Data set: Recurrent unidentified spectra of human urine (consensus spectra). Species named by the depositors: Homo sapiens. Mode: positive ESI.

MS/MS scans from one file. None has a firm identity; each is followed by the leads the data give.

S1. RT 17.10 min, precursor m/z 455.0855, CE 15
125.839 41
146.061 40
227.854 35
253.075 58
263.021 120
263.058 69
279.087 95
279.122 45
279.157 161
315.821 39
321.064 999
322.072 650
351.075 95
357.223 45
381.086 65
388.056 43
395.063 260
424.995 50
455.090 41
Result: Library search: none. Ranked ion formulas (unconfirmed): C18H20N2O10P+ (69% of fragment height). Top candidate: [M+H]+ of C18H19N2O10P. Assuming C18H20N2O10P+: fragment formulas: 395.063 C16H16N2O8P+, 381.086 C16H18N2O7P+, 351.075 C15H16N2O6P+, 321.064 C14H14N2O5P+, 279.087 C14H15O6+, 263.058 C12H12N2O3P+, 263.021 C11H8N2O4P+, 253.075 C11H14N2O3P+. Neutral losses: C2H4O2 to 395.063.

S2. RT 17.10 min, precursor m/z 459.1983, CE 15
61.040 56
89.060 46 C4H9O2+
114.066 20
133.086 85 C6H13O3+
159.029 25
159.117 109 C12H15+
177.112 36
205.122 58 C13H17O2+
221.808 20
283.086 53
301.097 25
313.261 21
317.139 32
320.306 22
326.978 21
363.144 999 C19H23O7+ (loss of CH8N2O3)
363.171 32
376.009 22
381.155 267 C19H25O8+ (loss of CH6N2O2)
398.995 32
407.405 21
436.042 22
Result: Tentative composition C20H31N2O10+. This scan alone may not settle the call. Confidence 0.70.

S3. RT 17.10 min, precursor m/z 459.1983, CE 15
61.040 30
88.949 24
89.060 98 C4H9O2+
106.028 26
133.086 118 C6H13O3+
159.117 80 C12H15+
177.112 37
198.924 27
233.198 27
265.108 39
283.095 167
283.114 29
283.152 26
325.056 28
326.064 48
332.808 21
345.134 57 C19H21O6+
363.145 999 C19H23O7+ (loss of CH8N2O3)
381.155 173 C19H25O8+ (loss of CH6N2O2)
394.422 27
404.096 27
416.461 24
Result: Tentative composition C20H31N2O10+. This scan alone may not settle the call. Confidence 0.70.

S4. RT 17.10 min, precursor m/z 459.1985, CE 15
61.040 28
89.060 80 C4H9O2+
133.086 105 C6H13O3+
147.079 20
159.117 105 C12H15+
177.112 64 C8H17O4+
205.122 20
221.138 21
257.898 18
265.108 28
283.095 47
283.135 18
283.153 21
325.056 20
345.134 32
363.145 999 C19H23O7+ (loss of CH8N2O3)
367.284 20
371.230 18
381.155 194 C19H25O8+ (loss of CH6N2O2)
382.963 19
399.075 21
433.939 22
Result: Tentative composition C20H31N2O10+. This scan alone may not settle the call. Confidence 0.70.

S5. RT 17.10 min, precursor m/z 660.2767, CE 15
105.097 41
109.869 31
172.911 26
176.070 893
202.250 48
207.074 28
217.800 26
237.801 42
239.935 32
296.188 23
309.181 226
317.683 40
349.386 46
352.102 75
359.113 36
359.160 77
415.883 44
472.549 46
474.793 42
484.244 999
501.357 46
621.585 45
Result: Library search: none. Ranked ion formulas (unconfirmed): C32H42N3O12+ (56% of fragment height). Neutral losses: C6H8O6 to 484.244.

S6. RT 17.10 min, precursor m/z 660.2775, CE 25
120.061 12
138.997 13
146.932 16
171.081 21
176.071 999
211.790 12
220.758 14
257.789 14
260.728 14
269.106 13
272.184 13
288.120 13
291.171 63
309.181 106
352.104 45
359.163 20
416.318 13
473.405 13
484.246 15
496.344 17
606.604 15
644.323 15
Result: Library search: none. Ranked ion formulas (unconfirmed): C32H42N3O12+ (68% of fragment height).

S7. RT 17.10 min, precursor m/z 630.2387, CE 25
86.096 21
278.175 999 C16H24NO3+
454.207 63 C22H32NO9+
Result: Tentative composition C28H40NO15+. Confidence 0.61.

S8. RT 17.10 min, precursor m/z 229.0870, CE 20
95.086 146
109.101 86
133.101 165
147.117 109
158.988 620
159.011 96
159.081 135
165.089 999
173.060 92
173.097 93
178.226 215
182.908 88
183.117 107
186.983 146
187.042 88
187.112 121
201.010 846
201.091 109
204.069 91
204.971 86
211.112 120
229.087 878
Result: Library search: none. No formula scored well. Neutral losses: CO to 201.091.

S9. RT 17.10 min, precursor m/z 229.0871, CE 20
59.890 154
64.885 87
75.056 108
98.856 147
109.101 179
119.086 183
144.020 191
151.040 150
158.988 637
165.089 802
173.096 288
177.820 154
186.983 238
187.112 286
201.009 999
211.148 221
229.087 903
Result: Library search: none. No formula scored well. Neutral losses: C6H6 to 151.040. By mass alone: 119.086 C9H11+.

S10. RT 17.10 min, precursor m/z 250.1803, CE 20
58.065 999 C3H8N+
122.057 37
126.044 34
129.011 36
141.023 39
166.122 38
171.033 71
189.971 95
204.101 36
207.982 99
209.048 104
222.111 38
226.927 89
227.021 181
227.037 43
227.059 368
227.096 86
227.206 36
229.001 67
232.096 32
245.070 66
250.180 185 C15H24NO2+ (precursor)
Result: Tentative composition C15H24NO2+. Confidence 0.82.
Ranked candidates for C15H23NO2 [M+H]+: N,O-Desmethyltramadol, CN(C)CC1CCCCC1(O)c1cccc(O)c1 0.42; COc1cccc(C2(O)CCCC2CN(C)C)c1 0.04; other 0.54

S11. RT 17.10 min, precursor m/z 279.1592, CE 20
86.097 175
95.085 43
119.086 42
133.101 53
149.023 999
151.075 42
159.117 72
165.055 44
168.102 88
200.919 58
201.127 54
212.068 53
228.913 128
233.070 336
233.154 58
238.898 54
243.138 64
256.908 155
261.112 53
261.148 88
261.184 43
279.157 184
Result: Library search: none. No formula scored well. By mass alone: 159.117 C12H15+, 133.101 C10H13+, 86.097 C5H12N+. Often a marker: 86.097 (leucine or isoleucine immonium); isomers are possible.

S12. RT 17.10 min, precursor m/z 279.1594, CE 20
57.070 43 C4H9+
80.948 64
86.096 98
119.860 37
123.081 41 C8H11O+
149.023 999 C8H5O3+
165.055 48 C9H9O3+
168.102 65
178.226 87
185.075 38
200.918 46
210.902 43
228.914 126
233.070 262
238.898 55
243.137 71 C16H19O2+ (loss of 2 H2O)
251.080 35
255.911 34
256.908 200
260.959 34
261.148 60 C16H21O3+ (loss of H2O)
279.158 148 C16H23O4+ (precursor)
Result: Ion C16H23O4+, likely [M+H]+ of C16H22O4; structure open. Confidence 0.82.
Ranked candidates for C16H22O4 [M+H]+: O=C1CCC2(CC1)OOC1(O2)C2CC3CC(C2)CC1C3 0.13; Dibutyl phthalate, CCCCOC(=O)c1ccccc1C(=O)OCCCC 0.06; other 0.81

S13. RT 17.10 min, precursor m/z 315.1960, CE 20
144.957 31
161.970 28
162.967 34
163.003 33
187.112 568 C13H15O+
199.111 34 C14H15O+
206.911 23
211.026 81
212.024 48
214.917 37
232.927 23
233.888 45
250.901 41
251.125 40
251.899 166
269.190 116 C19H25O+ (loss of CH2O2)
269.910 90
286.908 22
292.017 36
297.218 63
309.901 55
315.195 999 C20H27O3+ (precursor)
Result: Tentatively CC(C)c1ccc2c(c1)C(=O)CC1C(C)(C(=O)O)CCCC21C or a related isomer (C20H26O3, [M+H]+). This scan alone may not settle the call. Confidence 0.62.
Ranked candidates for C20H26O3 [M+H]+: CC(C)c1ccc2c(c1)C(=O)CC1C(C)(C(=O)O)CCCC21C 0.39; CCc1c(C)ccc2c1C(=O)CC1C(C)(C(=O)O)CCCC21C 0.04; other 0.57

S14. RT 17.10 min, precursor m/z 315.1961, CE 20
187.075 24 C12H11O2+
187.112 446 C13H15O+
194.118 43
223.904 20
232.929 43
233.889 20
250.901 61
251.899 118
254.048 22
255.174 19 C18H23O+ (loss of C2H4O2)
268.912 23
269.155 33 C18H21O2+ (loss of C2H6O)
269.190 164 C19H25O+ (loss of CH2O2)
269.910 89
272.058 73
273.043 31
287.139 21
287.201 21 C19H27O2+ (loss of CO)
297.185 43 C20H25O2+ (loss of H2O)
309.901 33
310.060 20
315.196 999 C20H27O3+ (precursor)
Result: Tentatively CC(C)c1ccc2c(c1)C(=O)CC1C(C)(C(=O)O)CCCC21C or a related isomer (C20H26O3, [M+H]+). Likely class: Prenol lipids. Confidence 0.68.
Ranked candidates for C20H26O3 [M+H]+: CC(C)c1ccc2c(c1)C(=O)CC1C(C)(C(=O)O)CCCC21C 0.46; CC(C)c1ccc2c(c1)C(=O)CC1C(C)(OC=O)CCCC21C 0.05; 12-Oxograndiflorenic acid, C=C1CC23CCC4C(C)(C(=O)O)CCCC4(C)C2=CC(=O)C1C3 0.03; CC(C)c1ccc2c(c1)C(=O)CC1(C)C(C(=O)O)CCCC21C 0.03; C=CCOc1ccc2c(c1)C1(C)CCCC(C)(C(=O)O)C1CC2 0.03; other 0.40

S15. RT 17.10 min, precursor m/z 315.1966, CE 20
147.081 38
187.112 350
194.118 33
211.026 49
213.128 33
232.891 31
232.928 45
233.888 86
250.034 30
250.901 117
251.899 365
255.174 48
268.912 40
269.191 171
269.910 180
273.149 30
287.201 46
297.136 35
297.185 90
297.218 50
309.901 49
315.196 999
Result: Ion formula C20H27O3+; adduct and structure open.

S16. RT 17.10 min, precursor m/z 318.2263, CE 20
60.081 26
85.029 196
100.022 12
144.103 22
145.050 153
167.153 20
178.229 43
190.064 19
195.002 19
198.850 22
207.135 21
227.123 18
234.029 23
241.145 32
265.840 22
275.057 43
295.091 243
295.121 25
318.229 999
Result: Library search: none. No formula scored well. By mass alone: 145.050 C6H9O4+, 144.103 C7H14NO2+, 85.029 C4H5O2+, 60.081 C3H10N+. Often a marker: 85.029 (the acylcarnitine marker); isomers are possible.

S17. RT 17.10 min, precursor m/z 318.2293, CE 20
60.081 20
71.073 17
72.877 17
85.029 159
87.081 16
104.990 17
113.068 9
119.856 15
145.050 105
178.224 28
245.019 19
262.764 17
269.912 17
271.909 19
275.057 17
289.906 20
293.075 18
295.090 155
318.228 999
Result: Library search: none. No formula scored well. By mass alone: 145.050 C6H9O4+, 87.081 C5H11O+, 85.029 C4H5O2+, 60.081 C3H10N+. Often a marker: 85.029 (the acylcarnitine marker); isomers are possible.

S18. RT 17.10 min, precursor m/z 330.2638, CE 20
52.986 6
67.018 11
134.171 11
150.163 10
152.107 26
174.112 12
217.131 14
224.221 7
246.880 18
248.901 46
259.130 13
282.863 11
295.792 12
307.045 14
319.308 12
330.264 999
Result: Tentative composition C18H36NO4+. This scan alone may not settle the call.

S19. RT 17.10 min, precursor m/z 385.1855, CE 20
85.028 20
109.101 15
113.023 17
133.101 21
137.096 53 C9H13O+
141.018 40 C6H5O4+
149.096 47 C10H13O+
149.133 29
151.112 51 C10H15O+
155.096 14
159.029 23
165.127 52 C11H17O+
178.227 57
191.107 22
191.143 109 C13H19O+
209.115 111
209.154 999 C13H21O2+
227.096 18
250.294 16
299.919 15
361.824 15
367.139 23
Result: Ion C19H29O8+, likely [M+H]+ of C19H28O8; structure open. Confidence 0.85.

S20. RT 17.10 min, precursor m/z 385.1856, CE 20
85.028 21
137.096 64 C9H13O+
141.019 32
149.096 62 C10H13O+
149.133 37
151.112 42 C10H15O+
153.127 18
159.030 21
165.128 49 C11H17O+
191.143 86 C13H19O+
203.021 19
209.115 60
209.154 999 C13H21O2+
214.918 42
227.096 25
232.928 44
246.942 21
269.107 33
281.105 23
297.101 31
325.095 20
336.765 19
Result: Ion C19H29O8+, likely [M+H]+ of C19H28O8; structure open. Confidence 0.85.

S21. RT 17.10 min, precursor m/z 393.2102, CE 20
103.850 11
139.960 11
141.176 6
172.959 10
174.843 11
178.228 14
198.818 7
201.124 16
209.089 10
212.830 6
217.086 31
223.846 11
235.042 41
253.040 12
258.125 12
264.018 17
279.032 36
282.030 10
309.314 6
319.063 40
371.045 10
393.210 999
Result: Tentative composition C16H34NaO9+. This ion alone may not settle the call.

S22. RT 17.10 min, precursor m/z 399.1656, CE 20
129.055 84 C6H9O3+
159.117 999 C12H15+
178.228 83
199.113 67 C14H15O+
203.071 130 C12H11O3+
223.096 122
223.131 185
227.107 63
283.027 353
286.039 70
299.128 80 C18H19O4+
303.090 59
313.037 62
317.139 52 C18H21O5+ (loss of CH6O4)
327.123 62 C19H19O5+ (loss of H8O4)
333.967 56
341.031 86
343.084 52
345.134 97 C19H21O6+ (loss of 3 H2O)
359.044 66
363.145 873 C19H23O7+ (loss of 2 H2O)
399.164 166 C19H27O9+ (precursor)
Result: Ion C19H27O9+, likely [M+H]+ of C19H26O9; structure open. Confidence 0.89.
